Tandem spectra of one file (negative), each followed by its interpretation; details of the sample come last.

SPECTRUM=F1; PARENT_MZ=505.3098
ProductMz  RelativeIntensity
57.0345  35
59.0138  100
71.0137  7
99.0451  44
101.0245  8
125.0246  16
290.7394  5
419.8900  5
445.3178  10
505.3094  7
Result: By mass alone: 125.0246 C6H5O3-, 101.0245 C4H5O3-, 99.0451 C5H7O2-, 71.0137 C3H3O2-, 59.0138 C2H3O2-, 57.0345 C3H5O-. Candidate ion formulas, none certain: C28H45N2O4S- (score 0.24, explains 67%). Collision energy 27.5.

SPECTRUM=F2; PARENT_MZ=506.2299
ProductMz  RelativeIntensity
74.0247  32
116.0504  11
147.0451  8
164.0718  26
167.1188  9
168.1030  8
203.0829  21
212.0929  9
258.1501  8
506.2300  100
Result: Best ion formula, uncertain: C28H32N3O6-. Collision energy 27.5.
Annotated peaks: 74.0247 C2H4NO2-; 116.0504 C8H6N-; 147.0451 C9H7O2-; 164.0718 C9H10NO2-; 167.1188 C9H15N2O-; 168.1030 C9H14NO2-; 203.0829 C11H11N2O2-; 212.0929 C10H14NO4-; 258.1501 C16H20NO2-; 506.2300 precursor

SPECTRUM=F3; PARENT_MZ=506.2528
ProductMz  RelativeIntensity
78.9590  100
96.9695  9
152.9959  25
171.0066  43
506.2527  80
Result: Candidate ion formulas, none certain: C23H41NO9P- (score 0.85, explains 93%). Top candidate: [M-H]- of C23H42NO9P. Under C23H41NO9P-: fragments: 171.0066 C3H8O6P-, 152.9959 C3H6O5P-, 96.9695 H2O4P-, 78.9590 O3P-. Collision energy 27.5.

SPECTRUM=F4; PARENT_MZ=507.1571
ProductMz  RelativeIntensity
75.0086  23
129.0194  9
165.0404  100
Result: By mass alone: 129.0194 C5H5O4-, 75.0086 C2H3O3-. Collision energy 27.5.

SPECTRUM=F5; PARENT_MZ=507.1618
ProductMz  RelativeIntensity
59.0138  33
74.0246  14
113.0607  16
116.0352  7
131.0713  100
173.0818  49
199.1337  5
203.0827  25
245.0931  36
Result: Candidate ion formulas, none certain: C23H27N2O11- (score 0.73, explains 98%). Top candidate: [M-H]- of C23H28N2O11. Under C23H27N2O11-: fragments: 245.0931 C13H13N2O3-, 203.0827 C11H11N2O2-, 199.1337 C11H19O3-, 173.0818 C8H13O4-, 131.0713 C6H11O3-, 116.0352 C4H6NO3-, 113.0607 C6H9O2-, 74.0246 C2H4NO2-, 59.0138 C2H3O2-. Collision energy 27.5.

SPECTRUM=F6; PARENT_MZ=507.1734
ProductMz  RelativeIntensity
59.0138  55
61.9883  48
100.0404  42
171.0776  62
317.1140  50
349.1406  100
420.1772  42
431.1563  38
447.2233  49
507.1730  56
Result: By mass alone: 171.0776 C7H11N2O3-, 100.0404 C4H6NO2-, 59.0138 C2H3O2-. Candidate ion formulas, none certain: C22H27N4O10- (score 0.25, explains 82%). Collision energy 27.5.

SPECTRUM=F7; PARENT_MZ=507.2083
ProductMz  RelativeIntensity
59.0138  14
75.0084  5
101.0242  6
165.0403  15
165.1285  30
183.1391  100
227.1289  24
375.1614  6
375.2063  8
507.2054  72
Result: By mass alone: 165.1285 C11H17O-, 101.0242 C4H5O3-, 75.0084 C2H3O3-, 59.0138 C2H3O2-. Collision energy 27.5.

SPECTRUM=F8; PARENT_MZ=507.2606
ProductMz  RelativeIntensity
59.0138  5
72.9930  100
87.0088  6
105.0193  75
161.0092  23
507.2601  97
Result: By mass alone: 105.0193 C3H5O4-, 87.0088 C3H3O3-, 72.9930 C2HO3-. Collision energy 27.5.

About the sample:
Source given for the study: Astragalus membranaceus
MS platform: Q Exactive
Dataset: Reference metabolome of Astragalus membranaceus, several tissues, redundant spectra removed
